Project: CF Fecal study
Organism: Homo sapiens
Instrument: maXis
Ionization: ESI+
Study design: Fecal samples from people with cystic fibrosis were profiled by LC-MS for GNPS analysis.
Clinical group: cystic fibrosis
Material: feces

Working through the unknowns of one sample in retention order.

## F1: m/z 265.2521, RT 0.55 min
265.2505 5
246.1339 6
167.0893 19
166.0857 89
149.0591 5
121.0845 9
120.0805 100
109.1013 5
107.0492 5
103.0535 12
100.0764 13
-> No formula scored well. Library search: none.

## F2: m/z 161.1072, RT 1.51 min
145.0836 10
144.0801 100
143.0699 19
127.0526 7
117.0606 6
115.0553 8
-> Likely Tryptamine, NCCc1c[nH]c2ccccc12 (C10H12N2, [M+H]+). Likely class: Indoles and derivatives.
Ranked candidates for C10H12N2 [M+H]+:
Tryptamine, NCCc1c[nH]c2ccccc12 (0.81)
other (0.19)
Assigned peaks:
m/z 144.0801 C10H10N+ loss of NH3

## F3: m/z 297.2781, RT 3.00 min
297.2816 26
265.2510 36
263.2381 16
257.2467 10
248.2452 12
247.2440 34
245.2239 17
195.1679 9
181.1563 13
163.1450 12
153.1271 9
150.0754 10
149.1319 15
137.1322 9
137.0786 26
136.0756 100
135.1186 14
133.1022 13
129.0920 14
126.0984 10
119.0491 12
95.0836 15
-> Ion formula probably C19H37O2+. Much of the strong signal is not assigned to this ion.

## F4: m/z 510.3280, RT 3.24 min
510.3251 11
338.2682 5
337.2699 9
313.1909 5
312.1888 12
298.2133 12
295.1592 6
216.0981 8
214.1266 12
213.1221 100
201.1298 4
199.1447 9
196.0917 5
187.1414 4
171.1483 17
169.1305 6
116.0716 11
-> Likely CC(C)C(N)C(=O)NC(C(=O)NC(C(=O)N1CCCC1C(=O)N1CCCC1C(=O)O)C(C)C)C(C)C or a close isomer (C25H43N5O6, [M+H]+).
Ranked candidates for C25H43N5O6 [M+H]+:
CC(C)C(N)C(=O)NC(C(=O)NC(C(=O)N1CCCC1C(=O)N1CCCC1C(=O)O)C(C)C)C(C)C (0.75)
other (0.25)
Assigned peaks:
m/z 510.3251 precursor
m/z 338.2682 C20H36NO3+
m/z 337.2699 C16H37N2O5+
m/z 312.1888 C10H26N5O6+
m/z 295.1592 C10H23N4O6+
m/z 216.0981 C8H14N3O4+
m/z 213.1221 C10H17N2O3+
m/z 199.1447 C10H19N2O2+
m/z 196.0917 C5H14N3O5+
m/z 171.1483 C9H19N2O+

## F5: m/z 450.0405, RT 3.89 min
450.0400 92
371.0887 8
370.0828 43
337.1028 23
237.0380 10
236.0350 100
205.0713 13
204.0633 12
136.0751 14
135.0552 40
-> [M+H]+ of C16H14F3N3O5S2; a weak lead is Cc1c(OCC(F)(F)F)ccnc1CSc1nc2ccc(OS(=O)(=O)O)cc2[nH]1 or something close to it. Likely class: Benzimidazoles.
Ranked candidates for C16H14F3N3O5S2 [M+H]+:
Cc1c(OCC(F)(F)F)ccnc1CSc1nc2ccc(OS(=O)(=O)O)cc2[nH]1 (0.39)
Cc1c(OCC(F)(F)F)ccnc1CSc1nc2c(OS(=O)(=O)O)cccc2[nH]1 (0.29)
other (0.32)
Assigned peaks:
m/z 450.0400 precursor
m/z 370.0828 C16H15F3N3O2S+ loss of SO3
m/z 337.1028 C16H14F3N3O2+•
m/z 205.0713 C9H10F3NO+•
m/z 136.0751 C8H10NO+

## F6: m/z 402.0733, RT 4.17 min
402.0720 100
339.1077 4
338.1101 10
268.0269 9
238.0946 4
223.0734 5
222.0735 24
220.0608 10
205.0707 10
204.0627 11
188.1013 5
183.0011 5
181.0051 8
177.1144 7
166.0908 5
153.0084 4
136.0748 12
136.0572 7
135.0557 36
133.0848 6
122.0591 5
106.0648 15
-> [M+H]+ of C16H14F3N3O4S; best candidate, uncertain: Cc1c(OCC(F)(F)F)ccnc1CS(=O)(=O)c1nc2ccc(O)cc2[nH]1.
Ranked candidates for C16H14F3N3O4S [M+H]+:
Cc1c(OCC(F)(F)F)ccnc1CS(=O)(=O)c1nc2ccc(O)cc2[nH]1 (0.69)
Cc1c(OCC(F)(F)F)cc[n+]([O-])c1CS(=O)(=O)c1nc2ccccc2[nH]1 (0.04)
other (0.27)
Assigned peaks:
m/z 402.0720 precursor
m/z 338.1101 C16H15F3N3O2+ loss of O2S
m/z 268.0269 C12H7F3N2S+•
m/z 136.0748 C8H10NO+
m/z 122.0591 C7H8NO+
m/z 106.0648 C7H8N+

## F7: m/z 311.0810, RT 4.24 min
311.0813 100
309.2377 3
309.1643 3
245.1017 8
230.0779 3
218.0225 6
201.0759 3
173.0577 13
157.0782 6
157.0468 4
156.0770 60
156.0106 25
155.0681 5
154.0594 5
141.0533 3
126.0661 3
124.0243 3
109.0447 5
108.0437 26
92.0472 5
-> Likely Sulfadimethoxine, COc1cc(NS(=O)(=O)c2ccc(N)cc2)nc(OC)n1 (C12H14N4O4S, [M+H]+). Likely class: Benzene and substituted derivatives.
Ranked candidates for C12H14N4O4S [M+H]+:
Sulfadimethoxine, COc1cc(NS(=O)(=O)c2ccc(N)cc2)nc(OC)n1 (0.77)
sulphamoprine, COc1cc(OC)nc(NS(=O)(=O)c2ccc(N)cc2)n1 (0.09)
Sulfadoxine, COc1ncnc(NS(=O)(=O)c2ccc(N)cc2)c1OC (0.05)
other (0.09)
Assigned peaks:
m/z 311.0813 precursor
m/z 245.1017 C12H13N4O2+ loss of H2O2S
m/z 218.0225 C6H8N3O4S+ (piece *S(=O)(=O)Nc1cc(OC)nc(OC)n1)
m/z 201.0759 C10H9N4O+
m/z 173.0577 C9H7N3O+•
m/z 156.0770 C6H10N3O2+ (piece *Nc1cc(OC)nc(OC)n1)
m/z 156.0106 C6H6NO2S+ (piece *S(=O)(=O)c1ccc(N)cc1)
m/z 126.0661 C5H8N3O+
m/z 108.0437 C6H6NO+

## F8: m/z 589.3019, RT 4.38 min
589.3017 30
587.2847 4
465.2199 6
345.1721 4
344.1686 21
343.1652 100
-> [M+H]+ of C33H40N4O6; best candidate, uncertain: C=CC1=C(C)C(CC2=NC(=Cc3[nH]c(CC4NC(=O)C(C)=C4CC)c(C)c3CCC(=O)O)C(CCC(=O)O)=C2C)NC1=O. Likely class: Tetrapyrroles and derivatives.
Ranked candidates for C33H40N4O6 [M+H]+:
C=CC1=C(C)C(CC2=NC(=Cc3[nH]c(CC4NC(=O)C(C)=C4CC)c(C)c3CCC(=O)O)C(CCC(=O)O)=C2C)NC1=O (0.59)
other (0.41)
Assigned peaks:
m/z 589.3017 precursor
m/z 343.1652 C19H23N2O4+

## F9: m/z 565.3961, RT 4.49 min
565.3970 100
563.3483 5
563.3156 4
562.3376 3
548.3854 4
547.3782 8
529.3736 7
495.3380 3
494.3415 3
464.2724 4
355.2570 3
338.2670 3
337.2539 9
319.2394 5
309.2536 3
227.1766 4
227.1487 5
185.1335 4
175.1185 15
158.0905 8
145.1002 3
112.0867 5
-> Likely Arg-CA, CC(CCC(=O)NC(CCCNC(=N)N)C(=O)O)C1CCC2C3C(O)CC4CC(O)CCC4(C)C3CC(O)C12C or a close isomer (C30H52N4O6, [M+H]+).

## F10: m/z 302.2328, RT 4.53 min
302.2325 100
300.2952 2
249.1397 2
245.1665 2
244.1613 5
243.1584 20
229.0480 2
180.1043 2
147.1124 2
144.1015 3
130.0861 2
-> Ion formula probably C16H32NO4+. This scan alone may not settle the call.
Ranked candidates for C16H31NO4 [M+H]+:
O-2,6-dimethylheptanoyl-(R)-carnitine, CC(C)CCCC(C)C(=O)OC(CC(=O)[O-])C[N+](C)(C)C (0.24)
other (0.76)
Assigned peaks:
m/z 302.2325 precursor
m/z 243.1584 C13H23O4+ loss of C3H9N
m/z 144.1015 C7H14NO2+
m/z 130.0861 C6H12NO2+

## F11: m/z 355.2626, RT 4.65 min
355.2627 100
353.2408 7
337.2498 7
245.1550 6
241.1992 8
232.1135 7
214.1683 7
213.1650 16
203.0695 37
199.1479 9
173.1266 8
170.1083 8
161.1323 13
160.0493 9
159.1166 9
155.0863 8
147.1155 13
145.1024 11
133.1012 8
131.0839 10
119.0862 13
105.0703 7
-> Ion formula C24H35O2+; adduct and structure open.

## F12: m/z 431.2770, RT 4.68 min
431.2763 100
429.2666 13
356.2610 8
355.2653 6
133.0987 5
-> Ion formula C24H40NaO5+; adduct and structure open.

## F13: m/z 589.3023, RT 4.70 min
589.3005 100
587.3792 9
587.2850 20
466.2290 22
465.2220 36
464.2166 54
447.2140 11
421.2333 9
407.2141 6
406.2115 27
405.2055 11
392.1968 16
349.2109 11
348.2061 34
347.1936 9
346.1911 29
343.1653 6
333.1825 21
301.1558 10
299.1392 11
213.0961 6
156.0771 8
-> Likely formula C33H40N4O6 ([M+H]+, ion C33H41N4O6+). Likely class: Tetrapyrroles and derivatives.
Ranked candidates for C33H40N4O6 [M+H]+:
CC=C1C(=CC2=NC(=Cc3[nH]c(CC4NC(=O)C(CC)=C4C)c(C)c3CCC(=O)O)C(CCC(=O)O)=C2C)NC(=O)C1C (in silico) (0.13)
other (0.87)
Assigned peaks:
m/z 589.3005 precursor
m/z 464.2166 C26H30N3O5+
m/z 447.2140 C28H31O5+
m/z 421.2333 C22H33N2O6+
m/z 406.2115 C24H28N3O3+
m/z 405.2055 C26H29O4+
m/z 392.1968 C23H26N3O3+
m/z 348.2061 C22H26N3O+
m/z 346.1911 C22H24N3O+
m/z 343.1653 C19H23N2O4+
m/z 301.1558 C17H21N2O3+
m/z 299.1392 C17H19N2O3+
m/z 156.0771 C6H10N3O2+

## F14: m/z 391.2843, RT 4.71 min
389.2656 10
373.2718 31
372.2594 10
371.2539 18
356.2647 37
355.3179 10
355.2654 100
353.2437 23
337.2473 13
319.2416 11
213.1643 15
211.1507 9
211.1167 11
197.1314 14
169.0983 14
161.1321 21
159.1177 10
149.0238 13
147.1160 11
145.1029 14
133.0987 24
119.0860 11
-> Ion formula C24H39O4+; adduct and structure open.

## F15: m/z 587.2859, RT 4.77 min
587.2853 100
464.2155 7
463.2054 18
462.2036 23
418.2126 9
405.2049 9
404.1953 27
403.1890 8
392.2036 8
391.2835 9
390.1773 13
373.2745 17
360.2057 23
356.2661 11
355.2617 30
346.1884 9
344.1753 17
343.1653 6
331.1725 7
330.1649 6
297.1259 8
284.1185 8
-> Likely formula C33H38N4O6 ([M+H]+, ion C33H39N4O6+). Likely class: Tetrapyrroles and derivatives.
Ranked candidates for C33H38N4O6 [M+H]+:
C=CC1=C(C)C(Cc2[nH]c(C=c3[nH]c(=CC4=NC(=O)C(C)C4=CC)c(C)c3CCC(=O)O)c(CCC(=O)O)c2C)NC1=O (0.30)
other (0.70)
Assigned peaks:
m/z 587.2853 precursor
m/z 464.2155 C26H30N3O5+
m/z 418.2126 C25H28N3O3+
m/z 404.1953 C24H26N3O3+
m/z 403.1890 C26H27O4+
m/z 392.2036 C19H28N4O5+•
m/z 391.2835 C25H35N4+
m/z 390.1773 C20H26N2O6+•
m/z 360.2057 C23H26N3O+
m/z 346.1884 C19H26N2O4+•
m/z 344.1753 C22H22N3O+
m/z 343.1653 C19H23N2O4+
m/z 331.1725 C14H25N3O6+•
m/z 330.1649 C14H24N3O6+
m/z 297.1259 C22H17O+
m/z 284.1185 C19H14N3+

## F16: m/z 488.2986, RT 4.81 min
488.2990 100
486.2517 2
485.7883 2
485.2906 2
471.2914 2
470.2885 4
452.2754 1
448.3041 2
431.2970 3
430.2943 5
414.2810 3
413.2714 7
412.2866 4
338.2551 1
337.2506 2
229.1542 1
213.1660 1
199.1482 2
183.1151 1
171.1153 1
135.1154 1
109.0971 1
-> Ion formula C26H43NNaO6+; adduct and structure open.

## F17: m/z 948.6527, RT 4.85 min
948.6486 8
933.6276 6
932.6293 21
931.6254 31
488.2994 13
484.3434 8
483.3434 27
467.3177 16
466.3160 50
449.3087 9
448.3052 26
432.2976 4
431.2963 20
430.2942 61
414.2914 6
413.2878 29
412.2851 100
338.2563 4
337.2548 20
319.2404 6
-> [2M+NH4]+ of C26H43NO6; a weak lead is glycocholic acid, CC(CCC(=O)NCC(=O)O)C1CCC2C3C(O)CC4CC(O)CCC4(C)C3CC(O)C12C or something close to it. Likely class: Steroids and steroid derivatives. Another ion of the same compound would help confirm this.
Assigned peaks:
m/z 948.6486 precursor
m/z 932.6293 C52H88N2O12+•
m/z 931.6254 C52H87N2O12+ loss of NH3
m/z 488.2994 C28H42NO6+
m/z 484.3434 C30H46NO4+
m/z 466.3160 C26H44NO6+
m/z 448.3052 C26H42NO5+
m/z 430.2942 C26H40NO4+
m/z 412.2851 C26H38NO3+
m/z 319.2404 C24H31+

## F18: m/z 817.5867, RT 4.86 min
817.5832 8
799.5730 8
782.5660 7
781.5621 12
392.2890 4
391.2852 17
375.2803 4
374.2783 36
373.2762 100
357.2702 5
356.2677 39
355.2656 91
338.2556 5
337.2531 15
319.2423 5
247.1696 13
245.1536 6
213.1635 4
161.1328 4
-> Ion formula probably C48H81O10+. This scan alone may not settle the call.

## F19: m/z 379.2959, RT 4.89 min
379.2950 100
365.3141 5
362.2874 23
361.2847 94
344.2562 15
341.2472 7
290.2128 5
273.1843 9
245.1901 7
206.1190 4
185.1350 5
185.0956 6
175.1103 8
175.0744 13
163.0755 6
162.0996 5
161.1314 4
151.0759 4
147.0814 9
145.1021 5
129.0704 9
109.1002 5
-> Likely formula C22H38N2O3 ([M+H]+, ion C22H39N2O3+).
Assigned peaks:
m/z 379.2950 precursor
m/z 361.2847 C22H37N2O2+ loss of H2O
m/z 344.2562 C22H34NO2+ loss of H2O + NH3
m/z 290.2128 C18H28NO2+ loss of C4H11NO
m/z 245.1901 C17H25O+
m/z 185.0956 C13H13O+
m/z 175.0744 C11H11O2+
m/z 163.0755 C10H11O2+
m/z 161.1314 C12H17+
m/z 151.0759 C9H11O2+
m/z 129.0704 C10H9+
m/z 109.1002 C8H13+

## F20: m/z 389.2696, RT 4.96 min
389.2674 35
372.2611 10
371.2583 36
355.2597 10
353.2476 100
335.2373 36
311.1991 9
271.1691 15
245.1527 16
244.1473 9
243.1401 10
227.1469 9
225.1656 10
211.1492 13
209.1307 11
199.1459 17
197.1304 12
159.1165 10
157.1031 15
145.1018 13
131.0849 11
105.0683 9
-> [M+H-H2O]+ of C24H38O5; best candidate, uncertain: 7-Ketodeoxycholic acid, CC(CCC(=O)O)C1CCC2C3C(=O)CC4CC(O)CCC4(C)C3CC(O)C12C. Likely class: Steroids and steroid derivatives.
Ranked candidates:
7-Ketodeoxycholic acid, CC(CCC(=O)O)C1CCC2C3C(=O)CC4CC(O)CCC4(C)C3CC(O)C12C as [M+H-H2O]+ (0.69)
CC(CCC(=O)O)C1CCC2C3=CCC4CC(O)CCC4(C)C3=CC(O)C21C as [M+H]+ (0.04)
other (0.27)
Assigned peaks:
m/z 389.2674 precursor
m/z 371.2583 C24H35O3+ loss of H2O
m/z 353.2476 C24H33O2+ loss of 2 H2O
m/z 335.2373 C24H31O+ loss of 3 H2O
m/z 311.1991 C21H27O2+ loss of C3H10O2
m/z 271.1691 C18H23O2+
m/z 245.1527 C16H21O2+
m/z 211.1492 C16H19+
m/z 159.1165 C12H15+
m/z 145.1018 C11H13+
m/z 131.0849 C10H11+

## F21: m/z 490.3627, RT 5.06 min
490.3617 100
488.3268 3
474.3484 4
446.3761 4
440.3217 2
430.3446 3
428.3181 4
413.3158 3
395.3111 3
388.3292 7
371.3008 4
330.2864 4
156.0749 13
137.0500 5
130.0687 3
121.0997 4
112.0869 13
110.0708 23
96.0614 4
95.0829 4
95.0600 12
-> Ion formula probably C28H48N3O4+. This scan alone may not settle the call.
Assigned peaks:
m/z 490.3617 precursor
m/z 446.3761 C27H48N3O2+ loss of CO2
m/z 430.3446 C26H44N3O2+ loss of C2H4O2
m/z 413.3158 C26H41N2O2+ loss of C2H7NO2
m/z 112.0869 C5H10N3+
m/z 110.0708 C5H8N3+
m/z 95.0600 C5H7N2+

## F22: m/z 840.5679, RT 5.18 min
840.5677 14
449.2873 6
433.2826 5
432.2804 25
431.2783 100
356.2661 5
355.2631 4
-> Ion formula probably C48H80NaO10+. The selected precursor is its M+1 isotope peak.
